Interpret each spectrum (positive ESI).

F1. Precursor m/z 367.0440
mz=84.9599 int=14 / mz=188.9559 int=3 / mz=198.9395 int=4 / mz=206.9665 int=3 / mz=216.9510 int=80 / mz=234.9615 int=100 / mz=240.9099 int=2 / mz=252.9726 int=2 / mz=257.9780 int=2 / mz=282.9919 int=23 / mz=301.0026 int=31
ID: Likely inorganic or metal-containing ion. RT = 0.8 min

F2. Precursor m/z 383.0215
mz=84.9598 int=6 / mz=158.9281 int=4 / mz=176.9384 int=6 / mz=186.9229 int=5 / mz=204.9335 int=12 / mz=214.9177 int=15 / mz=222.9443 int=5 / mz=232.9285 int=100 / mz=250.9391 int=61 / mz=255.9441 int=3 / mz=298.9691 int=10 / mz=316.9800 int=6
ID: Likely inorganic or metal-containing ion. RT = 0.8 min

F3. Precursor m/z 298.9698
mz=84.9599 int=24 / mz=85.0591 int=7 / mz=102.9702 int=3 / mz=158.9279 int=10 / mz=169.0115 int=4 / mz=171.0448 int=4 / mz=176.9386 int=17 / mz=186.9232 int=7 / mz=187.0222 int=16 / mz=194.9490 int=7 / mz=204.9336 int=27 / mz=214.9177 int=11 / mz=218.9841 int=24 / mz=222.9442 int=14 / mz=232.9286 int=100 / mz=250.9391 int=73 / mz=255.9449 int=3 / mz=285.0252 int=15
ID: Likely inorganic or metal-containing ion. RT = 0.8 min

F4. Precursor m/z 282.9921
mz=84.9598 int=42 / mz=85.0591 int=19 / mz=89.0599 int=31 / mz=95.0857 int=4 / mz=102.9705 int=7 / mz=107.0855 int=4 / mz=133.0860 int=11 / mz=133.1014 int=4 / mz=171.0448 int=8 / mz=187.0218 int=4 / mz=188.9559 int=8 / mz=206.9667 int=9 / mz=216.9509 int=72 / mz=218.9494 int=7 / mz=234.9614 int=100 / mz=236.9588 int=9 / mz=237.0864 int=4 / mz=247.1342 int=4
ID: No confident match or formula. RT = 0.8 min

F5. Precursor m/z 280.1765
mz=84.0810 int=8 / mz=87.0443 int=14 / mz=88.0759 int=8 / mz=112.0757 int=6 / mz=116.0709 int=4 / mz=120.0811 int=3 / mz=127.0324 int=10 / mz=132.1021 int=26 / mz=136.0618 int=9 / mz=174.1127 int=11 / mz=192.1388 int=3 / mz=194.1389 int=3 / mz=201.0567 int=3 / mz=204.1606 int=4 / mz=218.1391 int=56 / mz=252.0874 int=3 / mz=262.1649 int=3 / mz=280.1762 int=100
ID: Tentative formulas, best first: C12H26NO6+, score 0.61. Under C12H26NO6+: fragments: 262.1649 C12H24NO5+, 218.1391 C10H20NO4+, 204.1606 C10H22NO3+, 194.1389 C8H20NO4+, 174.1127 C8H16NO3+, 132.1021 C6H14NO2+, 120.0811 C8H10N+, 116.0709 C5H10NO2+, 112.0757 C6H10NO+, 88.0759 C4H10NO+, 87.0443 C4H7O2+, 84.0810 C5H10N+. RT = 0.9 min

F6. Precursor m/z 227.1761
mz=82.0654 int=5 C5H8N+ (C7H15NO2 lost) / mz=84.0810 int=16 C5H10N+ (C7H13NO2 lost) / mz=93.0702 int=4 / mz=100.0758 int=80 C5H10NO+ (C7H13NO lost) / mz=107.0857 int=4 / mz=121.1014 int=3 / mz=140.0457 int=3 / mz=149.0965 int=3 / mz=157.0723 int=21 / mz=167.0561 int=6 / mz=169.1338 int=100 C9H17N2O+ (C3H6O lost) / mz=181.0725 int=16 / mz=181.0965 int=5 / mz=181.1352 int=4 / mz=185.0672 int=33 / mz=209.0916 int=5 / mz=209.1284 int=4 / mz=227.1723 int=12
ID: Ion formula probably C12H23N2O2+. RT = 1.0 min

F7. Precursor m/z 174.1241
mz=86.0602 int=6 C4H8NO+ (C3H8N2O lost) / mz=87.0442 int=18 C4H7O2+ (C3H9N3 lost) / mz=88.0870 int=2 C3H10N3+ (C4H6O2 lost) / mz=100.0758 int=4 C5H10NO+ (C2H6N2O lost) / mz=101.0596 int=2 C5H9O2+ (C2H7N3 lost) / mz=104.0707 int=10 C4H10NO2+ (C3H6N2 lost) / mz=114.0552 int=5 C5H8NO2+ (C2H8N2 lost) / mz=115.0756 int=2 C6H11O2+ (CH5N3 lost) / mz=118.0864 int=3 C5H12NO2+ (C2H4N2 lost) / mz=128.0706 int=6 C6H10NO2+ (CH6N2 lost) / mz=130.0653 int=7 / mz=139.0389 int=3 / mz=143.0818 int=4 C6H11N2O2+ (CH5N lost) / mz=146.0602 int=12 / mz=156.0657 int=4 / mz=156.1021 int=3 / mz=156.1385 int=4 / mz=174.1240 int=100 precursor
ID: C7H16N3O2+; most likely C7H15N3O2 as [M+H]+. No structure assigned. RT = 1.0 min.
Ranked candidates for C7H15N3O2 [M+H]+: CN=C(NC)NCCCC(=O)O (in silico): 0.20 | not listed: 0.80

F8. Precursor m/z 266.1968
mz=77.0060 int=6 / mz=84.0810 int=8 C5H10N+ (C7H18O5 lost) / mz=88.0395 int=4 C3H6NO2+ (C9H22O3 lost) / mz=94.0323 int=6 / mz=102.0913 int=7 C5H12NO+ (C7H16O4 lost) / mz=125.0235 int=4 / mz=128.1073 int=10 C7H14NO+ (C5H14O4 lost) / mz=132.1021 int=6 C6H14NO2+ (C6H14O3 lost) / mz=136.0622 int=9 / mz=146.1176 int=14 C7H16NO2+ (C5H12O3 lost) / mz=160.1338 int=3 C8H18NO2+ (C4H10O3 lost) / mz=162.0222 int=9 / mz=190.1442 int=34 C9H20NO3+ (C3H8O2 lost) / mz=204.1599 int=12 C10H22NO3+ (C2H6O2 lost) / mz=206.1184 int=3 / mz=248.0945 int=3 / mz=248.1871 int=15 / mz=266.1969 int=100 precursor
ID: Ion formula probably C12H28NO5+. RT = 1.0 min

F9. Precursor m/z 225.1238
mz=82.0652 int=5 C5H8N+ (C6H9NO3 lost) / mz=89.0599 int=6 / mz=95.0856 int=5 C7H11+ (C4H6N2O3 lost) / mz=101.0599 int=18 C5H9O2+ (C6H8N2O lost) / mz=109.1016 int=5 C8H13+ (C3H4N2O3 lost) / mz=119.0858 int=6 C9H11+ (C2H6N2O3 lost) / mz=125.0704 int=5 C6H9N2O+ (C5H8O2 lost) / mz=133.1016 int=5 / mz=147.0807 int=6 C10H11O+ (CH6N2O2 lost) / mz=147.1169 int=5 / mz=161.0961 int=5 / mz=165.0900 int=6 / mz=179.0831 int=4 / mz=179.1193 int=7 / mz=207.0797 int=5 / mz=207.1121 int=14 C11H15N2O2+ (H2O lost) / mz=207.1370 int=5 / mz=225.1229 int=100 precursor
ID: Ion formula probably C11H17N2O3+. RT = 1.1 min.
Ranked candidates for C11H16N2O3 [M+H]+: Butalbital, C=CCC1(CC(C)C)C(=O)NC(=O)NC1=O: 0.10 | Talbutal, C=CCC1(C(C)CC)C(=O)NC(=O)NC1=O: 0.04 | not listed: 0.86

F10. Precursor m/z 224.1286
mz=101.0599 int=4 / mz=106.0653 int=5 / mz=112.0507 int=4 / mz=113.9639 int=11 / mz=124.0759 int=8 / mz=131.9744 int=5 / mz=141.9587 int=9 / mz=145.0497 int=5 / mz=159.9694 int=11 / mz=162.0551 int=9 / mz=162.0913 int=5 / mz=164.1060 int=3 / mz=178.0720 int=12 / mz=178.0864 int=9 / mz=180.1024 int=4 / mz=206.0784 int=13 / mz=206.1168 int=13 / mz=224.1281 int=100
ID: The ion is C12H18NO3+. RT = 1.1 min

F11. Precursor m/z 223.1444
mz=83.0494 int=6 C5H7O+ (C7H12N2O lost) / mz=87.0443 int=6 C4H7O2+ (C8H12N2 lost) / mz=93.0699 int=5 C7H9+ (C5H10N2O2 lost) / mz=101.0599 int=21 C5H9O2+ (C7H10N2 lost) / mz=103.0392 int=7 / mz=105.0700 int=4 C8H9+ (C4H10N2O2 lost) / mz=107.0858 int=7 C8H11+ (C4H8N2O2 lost) / mz=114.0915 int=5 C6H12NO+ (C6H7NO lost) / mz=117.0548 int=8 / mz=121.1012 int=6 C9H13+ (C3H6N2O2 lost) / mz=123.0918 int=26 C7H11N2+ (C5H8O2 lost) / mz=149.0968 int=4 C10H13O+ (C2H6N2O lost) / mz=163.1116 int=6 C11H15O+ (CH4N2O lost) / mz=177.1029 int=4 C10H13N2O+ (C2H6O lost) / mz=205.0986 int=9 / mz=205.1230 int=5 / mz=205.1585 int=6 / mz=223.1447 int=100 precursor
ID: Ion formula probably C12H19N2O2+. RT = 1.2 min

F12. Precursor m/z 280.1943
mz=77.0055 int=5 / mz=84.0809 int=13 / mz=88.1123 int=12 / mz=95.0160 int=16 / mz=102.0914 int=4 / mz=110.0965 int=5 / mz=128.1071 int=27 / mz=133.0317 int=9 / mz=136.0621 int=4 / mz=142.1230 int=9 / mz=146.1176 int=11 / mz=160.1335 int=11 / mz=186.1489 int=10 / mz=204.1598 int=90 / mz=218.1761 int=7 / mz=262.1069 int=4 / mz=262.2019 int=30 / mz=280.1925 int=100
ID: Fragments with one fitting formula: 160.1335 C8H18NO2+, 146.1176 C7H16NO2+, 88.1123 C5H14N+. RT = 1.5 min

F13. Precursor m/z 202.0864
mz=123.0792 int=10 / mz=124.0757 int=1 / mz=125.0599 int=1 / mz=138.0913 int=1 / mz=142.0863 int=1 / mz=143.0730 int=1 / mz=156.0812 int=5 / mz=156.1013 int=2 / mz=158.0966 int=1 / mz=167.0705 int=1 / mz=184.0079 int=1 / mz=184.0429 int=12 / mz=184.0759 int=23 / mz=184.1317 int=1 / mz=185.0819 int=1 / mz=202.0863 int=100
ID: Losses from the precursor: H2O to 184.0759, CH2O2 to 156.0812. Fragments with one fitting formula: 158.0966 C11H12N+, 156.0812 C11H10N+. RT = 2.6 min

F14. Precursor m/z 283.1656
mz=83.0606 int=12 C4H7N2+ / mz=87.0442 int=1 / mz=89.0599 int=34 / mz=101.0599 int=5 C5H9O2+ (C9H14N2O2 lost) / mz=107.0703 int=1 / mz=115.0755 int=1 / mz=133.0861 int=15 / mz=164.0709 int=2 C9H10NO2+ (C5H13NO2 lost) / mz=177.1127 int=3 / mz=183.1131 int=19 C9H15N2O2+ (C5H8O2 lost) / mz=197.1286 int=1 / mz=239.1495 int=1 / mz=265.1183 int=1 / mz=265.1554 int=1 / mz=283.1658 int=100 precursor
ID: C14H23N2O4+; most likely C14H22N2O4 as [M+H]+. No structure assigned. A better scan would help confirm this. RT = 2.7 min

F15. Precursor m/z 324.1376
mz=91.0543 int=11 C7H7+ benzyl/tropylium / mz=102.0915 int=11 C5H12NO+ / mz=106.0653 int=86 C7H8N+ (piece *C(N)c1ccccc1) / mz=128.0530 int=23 C6H10NS+ (C9H12N2O3 lost) / mz=134.0601 int=14 C8H8NO+ (piece *C(=O)C(N)c1ccccc1) / mz=147.0918 int=35 C9H11N2+ (C6H11NO3S lost) / mz=151.0868 int=21 C8H11N2O+ (piece *NC(=O)C(N)c1ccccc1) / mz=160.0429 int=41 C6H10NO2S+ (piece *C1NC(C(=O)O)C(C)(C)S1) / mz=174.0586 int=57 C7H12NO2S+ (piece *CC1NC(C(=O)O)C(C)(C)S1) / mz=175.0869 int=53 C10H11N2O+ (C5H11NO2S lost) / mz=189.0695 int=38 C7H13N2O2S+ (piece *NCC1NC(C(=O)O)C(C)(C)S1) / mz=190.1440 int=16 / mz=191.0849 int=14 C7H15N2O2S+ (piece *NCC1NC(C(=O)O)C(C)(C)S1) / mz=261.1054 int=19 C14H17N2OS+ (CH5NO2 lost) / mz=279.1160 int=28 C14H19N2O2S+ (CH3NO lost) / mz=306.1328 int=12 / mz=307.1113 int=66 C15H19N2O3S+ (NH3 lost) / mz=324.1399 int=100 precursor
ID: Likely CC1(C)SC(CNC(=O)C(N)c2ccccc2)NC1C(=O)O (C15H21N3O3S, [M+H]+). RT = 3.0 min.
Ranked candidates for C15H21N3O3S [M+H]+: CC1(C)SC(CNC(=O)C(N)c2ccccc2)NC1C(=O)O: 0.70 | not listed: 0.30

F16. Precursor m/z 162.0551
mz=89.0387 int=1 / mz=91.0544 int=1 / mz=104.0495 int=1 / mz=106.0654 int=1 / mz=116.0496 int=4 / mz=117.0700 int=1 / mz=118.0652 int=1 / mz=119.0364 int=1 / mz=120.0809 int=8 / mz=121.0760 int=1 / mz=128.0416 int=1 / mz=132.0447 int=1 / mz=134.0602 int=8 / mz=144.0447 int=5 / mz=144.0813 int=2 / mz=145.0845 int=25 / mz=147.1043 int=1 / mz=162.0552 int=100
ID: The ion is C9H8NO2+. RT = 3.3 min

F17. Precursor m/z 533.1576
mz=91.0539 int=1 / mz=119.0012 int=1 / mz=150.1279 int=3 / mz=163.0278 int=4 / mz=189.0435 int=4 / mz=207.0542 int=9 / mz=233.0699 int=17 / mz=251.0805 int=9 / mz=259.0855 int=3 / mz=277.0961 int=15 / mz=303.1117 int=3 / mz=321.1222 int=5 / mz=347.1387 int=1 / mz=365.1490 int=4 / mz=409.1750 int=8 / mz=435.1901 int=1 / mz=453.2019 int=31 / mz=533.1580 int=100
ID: Losses from the precursor: SO3 to 453.2019. Fragments with one fitting formula: 150.1279 C10H16N+. RT = 3.4 min

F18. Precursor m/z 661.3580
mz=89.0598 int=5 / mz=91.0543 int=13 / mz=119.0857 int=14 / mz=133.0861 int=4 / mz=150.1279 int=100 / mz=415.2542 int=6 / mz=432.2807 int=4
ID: Fragments with one fitting formula: 150.1279 C10H16N+, 119.0857 C9H11+, 91.0543 C7H7+. RT = 3.5 min

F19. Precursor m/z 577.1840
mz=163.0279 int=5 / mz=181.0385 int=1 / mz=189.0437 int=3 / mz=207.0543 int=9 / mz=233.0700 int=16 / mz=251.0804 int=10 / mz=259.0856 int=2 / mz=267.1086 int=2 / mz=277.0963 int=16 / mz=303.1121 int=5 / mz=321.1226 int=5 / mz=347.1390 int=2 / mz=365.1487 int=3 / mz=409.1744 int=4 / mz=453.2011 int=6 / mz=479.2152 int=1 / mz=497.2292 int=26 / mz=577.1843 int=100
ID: No annotation. RT = 3.7 min

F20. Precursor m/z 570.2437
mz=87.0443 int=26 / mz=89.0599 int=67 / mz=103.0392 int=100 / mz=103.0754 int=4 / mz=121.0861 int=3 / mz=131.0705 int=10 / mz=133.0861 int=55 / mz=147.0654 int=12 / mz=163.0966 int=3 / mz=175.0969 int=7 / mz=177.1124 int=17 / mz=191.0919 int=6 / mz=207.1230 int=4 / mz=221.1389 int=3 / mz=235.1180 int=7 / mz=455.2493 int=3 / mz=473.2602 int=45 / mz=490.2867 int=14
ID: Losses from the precursor: SO3 to 490.2867. Fragments with one fitting formula: 147.0654 C6H11O4+, 131.0705 C6H11O3+, 103.0392 C4H7O3+, 89.0599 C4H9O2+, 87.0443 C4H7O2+. Tentative formulas, best first: C20H44NO15S+, score 0.09. RT = 3.7 min

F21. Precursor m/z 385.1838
mz=84.0814 int=1 / mz=87.0444 int=2 C4H7O2+ / mz=89.0599 int=1 C4H9O2+ / mz=103.0391 int=1 C4H7O3+ / mz=117.0547 int=1 / mz=133.0865 int=1 / mz=221.1038 int=2 C10H13N4O2+ (C5H12N2O4 lost) / mz=246.0991 int=8 / mz=263.1257 int=5 C11H15N6O2+ (C4H10O4 lost) / mz=275.1276 int=1 / mz=281.1343 int=1 / mz=288.1453 int=1 / mz=303.1589 int=1 / mz=313.1413 int=1 C15H17N6O2+ (H8O4 lost) / mz=331.1521 int=22 C15H19N6O3+ (3 H2O lost) / mz=349.1628 int=23 C15H21N6O4+ (2 H2O lost) / mz=367.1735 int=23 C15H23N6O5+ (H2O lost) / mz=385.1838 int=100 precursor
ID: [M+H]+ of C15H24N6O6; best candidate, uncertain: O=C(O)CCCNc1nc(NCCCC(=O)O)nc(NCCCC(=O)O)n1. RT = 3.8 min.
Ranked candidates for C15H24N6O6 [M+H]+: O=C(O)CCCNc1nc(NCCCC(=O)O)nc(NCCCC(=O)O)n1: 0.53 | not listed: 0.47

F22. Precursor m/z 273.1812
mz=81.0702 int=4 C6H9+ (C7H16N2O4 lost) / mz=86.0967 int=3 C5H12N+ (C8H13NO4 lost) / mz=95.0858 int=2 C7H11+ (C6H14N2O4 lost) / mz=100.0759 int=3 C5H10NO+ (C8H15NO3 lost) / mz=114.0915 int=6 C6H12NO+ (C7H13NO3 lost) / mz=137.1327 int=7 C10H17+ (C3H8N2O4 lost) / mz=180.1385 int=2 C11H18NO+ (C2H7NO3 lost) / mz=182.1543 int=3 C11H20NO+ (C2H5NO3 lost) / mz=192.1384 int=2 C12H18NO+ (CH7NO3 lost) / mz=193.1213 int=3 / mz=201.1100 int=2 / mz=210.1492 int=5 C12H20NO2+ (CH5NO2 lost) / mz=211.1305 int=3 / mz=219.1509 int=8 / mz=237.1610 int=6 C13H21N2O2+ (2 H2O lost) / mz=255.1138 int=4 / mz=255.1711 int=15 C13H23N2O3+ (H2O lost) / mz=273.1816 int=100 precursor
ID: C13H25N2O4+; most likely C13H24N2O4 as [M+H]+. No structure assigned. Class: Fatty Acyls. A better scan would help confirm this. RT = 3.9 min.
Ranked candidates for C13H24N2O4 [M+H]+: NC(=O)CCCCCNC(=O)CCCCCC(=O)O (in silico): 0.06 | COC(=O)CCCCC(=O)NCCCCCC(N)=O (in silico): 0.04 | not listed: 0.90

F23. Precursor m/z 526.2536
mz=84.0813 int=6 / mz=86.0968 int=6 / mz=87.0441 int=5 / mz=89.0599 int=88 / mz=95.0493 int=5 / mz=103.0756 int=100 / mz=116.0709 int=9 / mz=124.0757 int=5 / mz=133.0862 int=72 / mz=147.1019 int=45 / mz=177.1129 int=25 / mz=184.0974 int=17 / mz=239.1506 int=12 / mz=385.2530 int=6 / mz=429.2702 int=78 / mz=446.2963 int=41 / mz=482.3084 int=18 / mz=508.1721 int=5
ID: Losses from the precursor: SO3 to 446.2963. Fragments with one fitting formula: 147.1019 C7H15O3+, 116.0709 C5H10NO2+, 103.0756 C5H11O2+, 89.0599 C4H9O2+, 87.0441 C4H7O2+, 86.0968 C5H12N+, 84.0813 C5H10N+. RT = 4.0 min

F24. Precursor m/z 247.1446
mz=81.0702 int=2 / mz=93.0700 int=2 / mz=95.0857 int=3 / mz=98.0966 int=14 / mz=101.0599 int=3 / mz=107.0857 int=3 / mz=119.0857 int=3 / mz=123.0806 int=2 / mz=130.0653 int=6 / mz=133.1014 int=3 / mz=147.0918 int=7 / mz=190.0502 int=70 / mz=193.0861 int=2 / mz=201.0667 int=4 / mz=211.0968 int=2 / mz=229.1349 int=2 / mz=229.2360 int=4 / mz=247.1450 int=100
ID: Ion formula probably C14H19N2O2+. Another ion of the same compound would help confirm this. RT = 4.1 min

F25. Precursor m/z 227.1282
mz=85.0650 int=77 C5H9O+ (piece *CC=CCCO) / mz=93.0701 int=25 C7H9+ (C5H10O4 lost) / mz=105.0701 int=17 C8H9+ (C4H10O4 lost) / mz=107.0857 int=30 C8H11+ (C4H8O4 lost) / mz=119.0857 int=22 C9H11+ (C3H8O4 lost) / mz=121.0650 int=19 C8H9O+ (C4H10O3 lost) / mz=121.1014 int=32 C9H13+ (C3H6O4 lost) / mz=123.0807 int=21 C8H11O+ (C4H8O3 lost) / mz=131.0857 int=50 C10H11+ (C2H8O4 lost) / mz=135.0806 int=20 C9H11O+ (C3H8O3 lost) / mz=145.1014 int=37 C11H13+ (CH6O4 lost) / mz=149.0964 int=69 C10H13O+ (C2H6O3 lost) / mz=163.1120 int=52 C11H15O+ (CH2O2 + H2O lost) / mz=167.1068 int=44 C10H15O2+ (piece *C1CCC(=O)C1CC=CCCO) / mz=191.1069 int=100 C12H15O2+ (2 H2O lost) / mz=199.0869 int=20 / mz=209.1171 int=71 C12H17O3+ (H2O lost) / mz=227.1256 int=29 precursor
ID: Likely 12-hydroxyjasmonic acid, O=C(O)CC1CCC(=O)C1CC=CCCO (C12H18O4, [M+H]+). RT = 4.1 min.
Ranked candidates for C12H18O4 [M+H]+: 12-hydroxyjasmonic acid, O=C(O)CC1CCC(=O)C1CC=CCCO: 0.84 | 5-[2-(5-acetyloxolan-2-yl)ethyl]oxolan-2-one, CC(=O)C1CCC(CCC2CCC(=O)O2)O1: 0.03 | not listed: 0.13

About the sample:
Source given for the study: environmental samples
MS platform: Q Exactive
Preparation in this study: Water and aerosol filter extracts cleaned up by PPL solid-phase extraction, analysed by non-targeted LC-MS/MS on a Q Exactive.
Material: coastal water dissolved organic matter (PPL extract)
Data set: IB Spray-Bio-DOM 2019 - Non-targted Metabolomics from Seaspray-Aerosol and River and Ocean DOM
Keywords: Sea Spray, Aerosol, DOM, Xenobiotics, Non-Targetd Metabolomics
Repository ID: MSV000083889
